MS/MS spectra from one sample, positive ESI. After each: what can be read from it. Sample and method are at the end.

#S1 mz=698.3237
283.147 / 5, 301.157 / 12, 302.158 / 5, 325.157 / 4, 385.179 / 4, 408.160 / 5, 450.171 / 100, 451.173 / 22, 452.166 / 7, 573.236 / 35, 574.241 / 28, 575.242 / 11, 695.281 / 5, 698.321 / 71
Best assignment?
Tentative composition C35H48N5O8S+. This scan alone may not settle the call. RT 250 s.
Fragment ions: m/z 698.321 C35H48N5O8S+ precursor; m/z 574.241 C32H36N3O5S+; m/z 452.166 C24H26N3O4S+; m/z 450.171 C21H28N3O6S+; m/z 408.160 C19H26N3O5S+; m/z 301.157 C17H21N2O3+

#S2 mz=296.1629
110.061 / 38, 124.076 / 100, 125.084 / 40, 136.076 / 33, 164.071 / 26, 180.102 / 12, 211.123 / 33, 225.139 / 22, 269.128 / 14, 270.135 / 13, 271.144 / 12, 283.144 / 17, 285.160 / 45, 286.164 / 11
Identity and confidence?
Low-mass fragments fit 136.076 C8H10NO+, 124.076 C7H10NO+, 110.061 C6H8NO+. RT 253 s.

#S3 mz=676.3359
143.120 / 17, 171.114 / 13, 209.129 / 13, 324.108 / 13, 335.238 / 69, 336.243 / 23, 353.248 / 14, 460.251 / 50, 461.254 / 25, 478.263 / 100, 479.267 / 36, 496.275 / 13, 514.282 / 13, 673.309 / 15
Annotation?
Ion C32H54NO12S+, likely [M+H]+ of C32H53NO12S; structure open. RT 255 s.
Fragment ions: m/z 514.282 C29H40NO7+; m/z 496.275 C26H42NO6S+; m/z 461.254 C26H37O7+; m/z 460.251 C23H40O7S+•; m/z 353.248 C24H33O2+; m/z 335.238 C24H31O+

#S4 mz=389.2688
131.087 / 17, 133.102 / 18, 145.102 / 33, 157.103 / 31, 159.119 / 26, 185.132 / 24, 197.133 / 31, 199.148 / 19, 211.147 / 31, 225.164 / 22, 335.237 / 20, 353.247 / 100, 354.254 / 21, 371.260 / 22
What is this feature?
Ion formula C24H37O4+; adduct and structure open. This scan alone may not settle the call. RT 260 s.
Structure candidates, most likely first: 0.13 3-Dehydrocholic acid, CC(CCC(=O)O)C1CCC2C3C(O)CC4CC(=O)CCC4(C)C3CC(O)C12C as [M+H-H2O]+; 0.06 3,12-Diketocholanic acid, CC(CCC(=O)O)C1CCC2C3CCC4CC(=O)CCC4(C)C3CC(=O)C12C as [M+H]+; 0.04 CC(CCC(=O)O)C1CCC2C3C(O)CC4(O)CC(O)CCC4(C)C3CC(O)C12C as [M+H-2H2O]+; 0.04 CC(CCC(=O)O)C1CCC2C3C(O)C(O)C4CC(O)CCC4(C)C3CC(O)C12C as [M+H-2H2O]+; 0.03 1beta-Hydroxycholic acid, CC(CCC(=O)O)C1CCC2C3C(O)CC4CC(O)CC(O)C4(C)C3CC(O)C12C as [M+H-2H2O]+; 0.70 not listed
Fragment ions: m/z 371.260 C24H35O3+; m/z 353.247 C24H33O2+; m/z 335.237 C24H31O+; m/z 225.164 C17H21+; m/z 199.148 C15H19+; m/z 197.133 C15H17+; m/z 157.103 C12H13+; m/z 145.102 C11H13+; m/z 133.102 C10H13+

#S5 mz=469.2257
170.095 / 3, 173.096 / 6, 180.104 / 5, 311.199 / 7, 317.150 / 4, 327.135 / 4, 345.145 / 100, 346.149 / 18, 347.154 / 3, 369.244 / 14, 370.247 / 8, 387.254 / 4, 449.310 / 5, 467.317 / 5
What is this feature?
Tentative composition C24H37O7S+. This scan alone may not settle the call. Much of the strong signal is not assigned to this ion. RT 261 s.

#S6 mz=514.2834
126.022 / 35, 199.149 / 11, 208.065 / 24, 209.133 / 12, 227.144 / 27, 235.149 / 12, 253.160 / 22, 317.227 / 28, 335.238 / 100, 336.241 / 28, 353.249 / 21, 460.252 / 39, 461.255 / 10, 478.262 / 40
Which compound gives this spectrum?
Tentatively 7-oxo-taurodeoxycholate, CC(CCC(=O)NCCS(=O)(=O)O)C1CCC2C3C(=O)CC4CC(O)CCC4(C)C3CC(O)C12C (C26H43NO7S, [M+H]+). RT 269 s.
Structure candidates for C26H43NO7S [M+H]+, most likely first: 0.52 7-oxo-taurodeoxycholate, CC(CCC(=O)NCCS(=O)(=O)O)C1CCC2C3C(=O)CC4CC(O)CCC4(C)C3CC(O)C12C; 0.48 not listed
Fragment ions: m/z 478.262 C26H40NO5S+; m/z 460.252 C26H38NO4S+; m/z 353.249 C24H33O2+; m/z 335.238 C24H31O+; m/z 317.227 C24H29+; m/z 253.160 C18H21O+; m/z 235.149 C18H19+; m/z 227.144 C16H19O+; m/z 209.133 C16H17+; m/z 208.065 C7H14NO4S+; m/z 199.149 C15H19+; m/z 126.022 C2H8NO3S+

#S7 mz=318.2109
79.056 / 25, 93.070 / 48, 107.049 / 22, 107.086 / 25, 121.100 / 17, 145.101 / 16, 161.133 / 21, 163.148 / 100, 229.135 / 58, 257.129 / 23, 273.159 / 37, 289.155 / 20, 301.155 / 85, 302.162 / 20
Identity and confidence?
Low-mass fragments fit 107.086 C8H11+, 93.070 C7H9+. RT 270 s.

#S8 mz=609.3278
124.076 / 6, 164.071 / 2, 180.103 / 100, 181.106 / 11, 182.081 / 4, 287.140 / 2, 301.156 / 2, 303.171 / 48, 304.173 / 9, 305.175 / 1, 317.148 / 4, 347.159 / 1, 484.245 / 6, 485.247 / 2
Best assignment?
Ion C33H45N4O7+, likely [M+H]+ of C33H44N4O7; structure open. Likely class: Tetrapyrroles and derivatives. RT 272 s.
Structure candidates for C33H44N4O7 [M+H]+, most likely first: 0.30 CCC1=C(C)C(Cc2[nH]c(Cc3[nH]c(CC4NC(=O)C(C)=C4CCO)c(C)c3CCC(=O)O)c(CCC(=O)O)c2C)NC1=O; 0.04 CC=C1C(=O)NC(Cc2[nH]c(Cc3[nH]c(=CC4NC(=O)C(C)C4CC)c(=CO)c3CCC(=O)O)c(CCC(=O)O)c2C)C1C; 0.04 CCC1C(=O)NC(Cc2[nH]c(Cc3[nH]c(C=C4NC(=O)C(C)C4CC)c(C)c3CCC(=O)O)c(CCC(=O)O)c2C)C1=CO; 0.62 not listed
Fragment ions: m/z 484.245 C26H34N3O6+; m/z 303.171 C17H23N2O3+; m/z 180.103 C10H14NO2+; m/z 124.076 C7H10NO+

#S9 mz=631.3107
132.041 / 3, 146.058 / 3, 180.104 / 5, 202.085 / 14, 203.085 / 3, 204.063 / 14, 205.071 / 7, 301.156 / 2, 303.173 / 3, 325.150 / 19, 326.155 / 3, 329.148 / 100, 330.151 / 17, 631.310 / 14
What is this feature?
Tentative composition C33H44N4NaO7+. RT 278 s.
Structure candidates for C33H44N4O7 [M+Na]+, most likely first: 0.25 CCC1=C(C)C(Cc2[nH]c(Cc3[nH]c(CC4NC(=O)C(C)=C4CCO)c(C)c3CCC(=O)O)c(CCC(=O)O)c2C)NC1=O; 0.75 not listed
Fragment ions: m/z 631.310 C33H44N4NaO7+ precursor; m/z 204.063 C9H11NNaO3+; m/z 202.085 C10H13NNaO2+

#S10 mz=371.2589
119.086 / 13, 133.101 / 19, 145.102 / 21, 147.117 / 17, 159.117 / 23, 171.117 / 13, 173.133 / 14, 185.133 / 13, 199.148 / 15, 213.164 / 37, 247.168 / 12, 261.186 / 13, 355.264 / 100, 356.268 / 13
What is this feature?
Ion formula C24H35O3+; adduct and structure open. RT 278 s.
Fragment ions: m/z 261.186 C17H25O2+; m/z 213.164 C16H21+; m/z 199.148 C15H19+; m/z 185.133 C14H17+; m/z 173.133 C13H17+; m/z 171.117 C13H15+; m/z 159.117 C12H15+; m/z 147.117 C11H15+; m/z 145.102 C11H13+; m/z 133.101 C10H13+; m/z 119.086 C9H11+

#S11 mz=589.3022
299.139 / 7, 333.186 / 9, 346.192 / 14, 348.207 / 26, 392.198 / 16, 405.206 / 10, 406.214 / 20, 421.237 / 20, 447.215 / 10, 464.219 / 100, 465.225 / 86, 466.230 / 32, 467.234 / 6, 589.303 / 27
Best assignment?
Ion C33H41N4O6+, likely [M+H]+ of C33H40N4O6; structure open. RT 282 s.
Structure candidates for C33H40N4O6 [M+H]+, most likely first: 0.13 CC=C1C(=CC2=NC(=Cc3[nH]c(CC4NC(=O)C(CC)=C4C)c(C)c3CCC(=O)O)C(CCC(=O)O)=C2C)NC(=O)C1C (in silico); 0.87 not listed
Fragment ions: m/z 589.303 C33H41N4O6+ precursor; m/z 464.219 C26H30N3O5+; m/z 406.214 C24H28N3O3+; m/z 405.206 C26H29O4+; m/z 392.198 C23H26N3O3+; m/z 348.207 C22H26N3O+; m/z 346.192 C22H24N3O+; m/z 333.186 C23H25O2+; m/z 299.139 C17H19N2O3+

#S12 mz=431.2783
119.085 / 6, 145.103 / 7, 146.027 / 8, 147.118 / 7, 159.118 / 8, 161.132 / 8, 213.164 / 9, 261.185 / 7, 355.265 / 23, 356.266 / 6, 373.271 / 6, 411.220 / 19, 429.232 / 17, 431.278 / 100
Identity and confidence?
Tentative composition C24H40NaO5+. RT 286 s.

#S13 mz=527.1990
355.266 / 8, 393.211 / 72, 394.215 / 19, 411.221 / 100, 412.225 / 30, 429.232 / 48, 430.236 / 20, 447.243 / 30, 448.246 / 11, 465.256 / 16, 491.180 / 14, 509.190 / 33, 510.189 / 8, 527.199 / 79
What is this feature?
Tentative formulas, best first: C23H35N4O6S2+, score 0.10. Losses from the precursor: H2O to 509.190, 2 H2O to 491.180, SO3 to 447.243. RT 290 s.

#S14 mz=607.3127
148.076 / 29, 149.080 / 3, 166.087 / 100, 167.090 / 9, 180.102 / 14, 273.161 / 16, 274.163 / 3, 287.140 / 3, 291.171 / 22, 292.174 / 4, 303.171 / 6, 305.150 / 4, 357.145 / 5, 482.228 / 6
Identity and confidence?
Ion C33H43N4O7+, likely [M+H]+ of C33H42N4O7; structure open. RT 292 s.
Fragment ions: m/z 482.228 C26H32N3O6+; m/z 357.145 C19H21N2O5+; m/z 303.171 C17H23N2O3+; m/z 291.171 C16H23N2O3+; m/z 273.161 C16H21N2O2+; m/z 180.102 C10H14NO2+; m/z 166.087 C9H12NO2+; m/z 148.076 C9H10NO+

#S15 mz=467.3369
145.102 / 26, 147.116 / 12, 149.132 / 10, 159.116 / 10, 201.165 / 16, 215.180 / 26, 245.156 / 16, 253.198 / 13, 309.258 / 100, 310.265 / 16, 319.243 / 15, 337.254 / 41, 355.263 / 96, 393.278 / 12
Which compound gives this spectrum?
Tentative composition C27H47O6+. RT 300 s.
Structure candidates for C27H46O6 [M+H]+, most likely first: 0.26 CC(CCC(=O)OCCCO)C1CCC2C3C(O)CC4CC(O)CCC4(C)C3CC(O)C12C; 0.06 COCCOC(=O)CCC(C)C1CCC2C3C(O)CC4CC(O)CCC4(C)C3CC(O)C12C; 0.03 CC(CCC(=O)OCC(O)CO)C1CCC2C3C(O)CC4CC(O)CCC4(C)C3CCC12C (in silico); 0.65 not listed
Fragment ions: m/z 355.263 C24H35O2+; m/z 337.254 C24H33O+; m/z 319.243 C24H31+; m/z 215.180 C16H23+; m/z 201.165 C15H21+; m/z 149.132 C11H17+; m/z 145.102 C11H13+

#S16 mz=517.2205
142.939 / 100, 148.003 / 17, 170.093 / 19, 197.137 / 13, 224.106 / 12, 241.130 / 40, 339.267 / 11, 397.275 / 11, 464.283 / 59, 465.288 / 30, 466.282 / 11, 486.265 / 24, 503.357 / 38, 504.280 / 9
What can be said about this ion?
Low-mass fragments fit 170.093 C7H12N3O2+. RT 304 s.

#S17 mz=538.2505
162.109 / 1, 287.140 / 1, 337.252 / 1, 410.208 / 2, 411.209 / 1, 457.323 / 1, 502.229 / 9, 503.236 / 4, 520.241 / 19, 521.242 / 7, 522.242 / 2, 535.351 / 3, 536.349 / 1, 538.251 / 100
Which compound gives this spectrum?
Tentative composition C30H34F2N3O4+. This scan alone may not settle the call. RT 305 s.
Structure candidates for C30H33F2N3O4 [M+H]+, most likely first: 0.23 CC(C)(O)c1ccc(CN2CCC(c3ccc4ncc(C5CCC(=O)NC5=O)cc4c3F)C(C)(O)C2)cc1F; 0.05 Cc1cccc(C(F)F)c1Oc1ccc(C(C)(C)O)cc1-c1cn(C)c(=O)c2[nH]c(C(=O)NC(C)(C)C)cc12; 0.72 not listed
Fragment ions: m/z 538.251 C30H34F2N3O4+ precursor; m/z 520.241 C30H32F2N3O3+; m/z 503.236 C30H32FN2O4+; m/z 502.229 C30H31FN2O4+•; m/z 410.208 C23H28N3O4+; m/z 162.109 C8H14F2N+

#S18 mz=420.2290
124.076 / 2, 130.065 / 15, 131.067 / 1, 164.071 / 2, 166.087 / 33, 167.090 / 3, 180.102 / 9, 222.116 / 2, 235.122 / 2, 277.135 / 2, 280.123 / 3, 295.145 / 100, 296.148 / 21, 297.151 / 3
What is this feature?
Tentative composition C25H30N3O3+. RT 308 s.
Fragment ions: m/z 295.145 C18H19N2O2+; m/z 180.102 C10H14NO2+; m/z 166.087 C9H12NO2+; m/z 130.065 C9H8N+

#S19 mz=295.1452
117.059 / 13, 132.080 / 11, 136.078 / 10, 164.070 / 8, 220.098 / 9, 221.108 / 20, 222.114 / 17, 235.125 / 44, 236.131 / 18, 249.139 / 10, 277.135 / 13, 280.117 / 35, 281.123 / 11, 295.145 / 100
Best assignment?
Losses from the precursor: H2O to 277.135, CH2O2 to 249.139, C2H4O2 to 235.125. RT 309 s.

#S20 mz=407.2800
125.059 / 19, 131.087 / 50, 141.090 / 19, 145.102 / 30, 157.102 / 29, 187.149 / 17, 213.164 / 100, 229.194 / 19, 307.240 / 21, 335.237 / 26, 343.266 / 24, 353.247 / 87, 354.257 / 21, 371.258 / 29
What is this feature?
Ion C24H39O5+, likely [M+H]+ of C24H38O5; structure open. Likely class: Steroids and steroid derivatives. RT 314 s.
Structure candidates for C24H38O5 [M+H]+, most likely first: 0.10 CC(CCC(=O)O)C1CCC2C3C(=CC(O)C12C)C1(C)CCC(O)CC1CC3O; 0.06 3alpha,12beta-Dihydroxy-11-oxo-5beta-cholan-24-oic Acid, CC(CCC(=O)O)C1CCC2C3CCC4CC(O)CCC4(C)C3C(=O)C(O)C12C; 0.03 CC(CCC(=O)O)C1CCC2C3C(O)CC4CC(O)CCC4(C)C3C(=O)CC12C; 0.81 not listed
Fragment ions: m/z 371.258 C24H35O3+; m/z 354.257 C24H34O2+•; m/z 343.266 C23H35O2+; m/z 335.237 C24H31O+; m/z 213.164 C16H21+; m/z 187.149 C14H19+; m/z 157.102 C12H13+; m/z 145.102 C11H13+; m/z 131.087 C10H11+

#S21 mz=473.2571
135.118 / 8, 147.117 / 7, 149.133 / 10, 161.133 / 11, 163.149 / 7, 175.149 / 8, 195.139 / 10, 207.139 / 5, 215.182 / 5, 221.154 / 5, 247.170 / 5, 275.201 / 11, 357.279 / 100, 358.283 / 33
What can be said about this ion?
Ion formula C24H41O7S+; adduct and structure open. RT 315 s.

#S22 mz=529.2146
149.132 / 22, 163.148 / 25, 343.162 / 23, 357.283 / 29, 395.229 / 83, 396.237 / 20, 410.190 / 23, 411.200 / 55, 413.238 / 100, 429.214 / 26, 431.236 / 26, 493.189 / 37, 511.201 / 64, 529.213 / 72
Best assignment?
Low-mass fragments fit 163.148 C12H19+, 149.132 C11H17+. RT 321 s.

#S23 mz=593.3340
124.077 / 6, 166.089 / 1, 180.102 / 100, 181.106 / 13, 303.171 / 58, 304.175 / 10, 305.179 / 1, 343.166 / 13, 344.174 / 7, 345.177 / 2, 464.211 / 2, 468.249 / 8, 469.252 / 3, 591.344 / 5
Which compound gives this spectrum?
Tentatively Urobilinogen, CCC1=C(C)C(Cc2[nH]c(Cc3[nH]c(CC4NC(=O)C(C)=C4CC)c(C)c3CCC(=O)O)c(CCC(=O)O)c2C)NC1=O (C33H44N4O6, [M+H]+). Likely class: Tetrapyrroles and derivatives. RT 328 s.
Structure candidates for C33H44N4O6 [M+H]+, most likely first: 0.65 Urobilinogen, CCC1=C(C)C(Cc2[nH]c(Cc3[nH]c(CC4NC(=O)C(C)=C4CC)c(C)c3CCC(=O)O)c(CCC(=O)O)c2C)NC1=O; 0.06 CCC1=C(C)C(Cc2[nH]c(Cc3[nH]c(CC4NC(=O)C(CC)=C4C)c(C)c3CCC(=O)O)c(CCC(=O)O)c2C)NC1=O; 0.29 not listed
Fragment ions: m/z 468.249 C26H34N3O5+; m/z 343.166 C19H23N2O4+; m/z 303.171 C17H23N2O3+; m/z 180.102 C10H14NO2+; m/z 124.077 C7H10NO+

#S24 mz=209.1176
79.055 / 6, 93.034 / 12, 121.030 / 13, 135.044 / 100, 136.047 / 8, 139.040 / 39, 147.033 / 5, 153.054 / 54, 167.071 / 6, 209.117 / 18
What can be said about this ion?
Ion C12H17O3+, likely [M+H]+ of C12H16O3; structure open. RT 332 s.
Fragment ions: m/z 209.117 C12H17O3+ precursor; m/z 167.071 C9H11O3+; m/z 153.054 C8H9O3+; m/z 139.040 C7H7O3+; m/z 135.044 C8H7O2+; m/z 93.034 C6H5O+; m/z 79.055 C6H7+

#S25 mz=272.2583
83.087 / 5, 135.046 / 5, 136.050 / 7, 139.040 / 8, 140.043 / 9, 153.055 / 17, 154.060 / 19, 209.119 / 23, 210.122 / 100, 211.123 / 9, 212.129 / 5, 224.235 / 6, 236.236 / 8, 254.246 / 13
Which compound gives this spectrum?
Tentative composition C16H34NO2+. This scan alone may not settle the call. Much of the strong signal is not assigned to this ion. RT 332 s.

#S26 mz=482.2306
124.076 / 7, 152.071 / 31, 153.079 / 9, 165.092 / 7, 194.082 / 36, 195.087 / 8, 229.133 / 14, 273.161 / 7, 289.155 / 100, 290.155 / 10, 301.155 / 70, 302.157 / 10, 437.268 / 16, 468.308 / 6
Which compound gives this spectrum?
Ion C26H32N3O6+, likely [M+H]+ of C26H31N3O6; structure open. RT 338 s.
Fragment ions: m/z 301.155 C17H21N2O3+; m/z 289.155 C16H21N2O3+; m/z 273.161 C16H21N2O2+; m/z 194.082 C10H12NO3+; m/z 165.092 C10H13O2+; m/z 152.071 C8H10NO2+; m/z 124.076 C7H10NO+

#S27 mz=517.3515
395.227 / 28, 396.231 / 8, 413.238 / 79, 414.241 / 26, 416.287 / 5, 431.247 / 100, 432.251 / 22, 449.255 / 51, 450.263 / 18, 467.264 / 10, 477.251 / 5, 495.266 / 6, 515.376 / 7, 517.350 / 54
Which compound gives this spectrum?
Tentative composition C29H50NaO6+. Much of the strong signal is not assigned to this ion. RT 339 s.

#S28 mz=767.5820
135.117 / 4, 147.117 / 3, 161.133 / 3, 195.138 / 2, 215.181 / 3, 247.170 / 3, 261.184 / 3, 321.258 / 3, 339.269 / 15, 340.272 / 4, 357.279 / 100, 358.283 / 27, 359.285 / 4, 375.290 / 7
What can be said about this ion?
[M+H]+ of C48H78O7; a weak lead is CC(CCC(=O)OC1CCC2(C)C(CCC3C2CC(O)C2(C)C(C(C)CCC(=O)O)CCC32)C1)C1CCC2C3CCC4CC(O)CCC4(C)C3CC(O)C12C or something close to it. RT 342 s.
Structure candidates for C48H78O7 [M+H]+, most likely first: 0.12 CC(CCC(=O)OC1CCC2(C)C(C1)CC(O)C1C2CCC2(C)C(C(C)CCC(=O)O)CCC12)C1CCC2C3C(O)CC4CC(O)CCC4(C)C3CCC12C; 0.08 CC(CCC(=O)OC1CCC2(C)C(CCC3C2CC(O)C2(C)C(C(C)CCC(=O)O)CCC32)C1)C1CCC2C3CCC4CC(O)CCC4(C)C3CC(O)C12C; 0.03 CC(CCC(=O)O)C1CCC2C3C(O)CC4CC(OC(=O)CCC(C)C5CCC6C7CCC8CC(O)CCC8(C)C7CC(O)C56C)CCC4(C)C3CCC12C; 0.03 CC(CCC(=O)OC1CCC2(C)C(C1)CC(O)C1C2CCC2(C)C(C(C)CCC(=O)O)CCC12)C1CCC2C3CC(O)C4CC(O)CCC4(C)C3CCC12C; 0.03 CC(CCC(=O)OC1CC2CC(O)CCC2(C)C2CCC3(C)C(C(C)CCC(=O)O)CCC3C12)C1CCC2C3C(O)CC4CC(O)CCC4(C)C3CCC12C; 0.71 not listed
Fragment ions: m/z 375.290 C24H39O3+; m/z 357.279 C24H37O2+; m/z 339.269 C24H35O+

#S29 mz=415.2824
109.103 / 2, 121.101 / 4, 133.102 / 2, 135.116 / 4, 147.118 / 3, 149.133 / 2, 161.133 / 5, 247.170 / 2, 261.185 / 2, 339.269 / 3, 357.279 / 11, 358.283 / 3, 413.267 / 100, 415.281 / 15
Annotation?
Ion formula C24H40NaO4+; adduct and structure open. RT 344 s.

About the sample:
Organism or sample type: Acinonyx jubatus
Mass spectrometer: maXis
Sample: health: healthy; material: feces
Title: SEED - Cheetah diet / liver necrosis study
Tags: cheetah, liver, diet, food, fecal
